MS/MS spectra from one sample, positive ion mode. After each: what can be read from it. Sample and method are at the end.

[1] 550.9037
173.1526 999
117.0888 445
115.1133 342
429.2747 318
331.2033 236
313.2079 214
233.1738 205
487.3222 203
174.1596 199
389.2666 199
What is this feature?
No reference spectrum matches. No confident formula. Fragments with one fitting formula: 174.1596 C8H20N3O+, 115.1133 C7H15O+. RT 652 s.

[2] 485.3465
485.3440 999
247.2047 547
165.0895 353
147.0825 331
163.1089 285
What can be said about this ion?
Tentative composition C27H49O7+. Estimated probability 0.64. RT 516 s.
Assigned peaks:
485.3440: C27H49O7+ precursor
247.2047: C17H27O+
165.0895: C10H13O2+
Possible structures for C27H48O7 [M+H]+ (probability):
CCCCCCCCCc1ccc(OCCOCCOCCOCCOCCOCCO)cc1, p=33%
CCCCCCCCCc1ccccc1OCCOCCOCCOCCOCCOCCO, p=13%
CCC(C)CCC(CC)c1ccc(OCCOCCOCCOCCOCCOCCO)cc1, p=3%
not listed, p=51%

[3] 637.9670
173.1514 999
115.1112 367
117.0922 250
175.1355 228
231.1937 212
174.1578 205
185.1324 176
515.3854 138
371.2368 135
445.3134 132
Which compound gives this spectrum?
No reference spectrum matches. No confident formula. Fragments with one fitting formula: 174.1578 C8H20N3O+. RT 695 s.

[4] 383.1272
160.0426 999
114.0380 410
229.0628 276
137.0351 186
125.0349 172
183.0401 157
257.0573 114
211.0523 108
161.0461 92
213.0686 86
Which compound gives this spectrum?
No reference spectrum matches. Tentative formulas, best first: C17H23N2O6S+ 0.13. RT 334 s.

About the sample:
Study organism: Homo sapiens
MS platform: maXis
Preparation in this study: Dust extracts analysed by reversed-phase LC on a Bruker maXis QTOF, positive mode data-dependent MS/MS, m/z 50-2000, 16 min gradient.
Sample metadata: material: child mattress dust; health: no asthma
Data set: Mattress Dust
